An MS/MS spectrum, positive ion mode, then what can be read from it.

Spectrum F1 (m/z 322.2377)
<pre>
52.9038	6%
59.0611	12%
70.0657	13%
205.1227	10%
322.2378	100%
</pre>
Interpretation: Likely formula C19H31NO3 ([M+H]+, ion C19H32NO3+). (p = 0.72). Elutes at 2.0 min.
Annotated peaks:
- 70.0657 = C4H8N+
- 205.1227 = C13H17O2+ (loss of C6H15NO)
- 322.2378 = C19H32NO3+ precursor

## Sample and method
Organism or sample type: Rattus norvegicus
MS platform: Q Exactive
Time: time point 3
Material: feces
Extract: methanol-water methanol-water (1:1)
Treatment: prebiotic diet (GOS and polydextrose)
Latitude and longitude as deposited: 42.06 N, 87.67 W
Sleep: ad libitum
Strain: Sprague Dawley
Method: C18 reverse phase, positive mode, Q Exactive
Study: ONR Primary - Stool and Plasma
Repository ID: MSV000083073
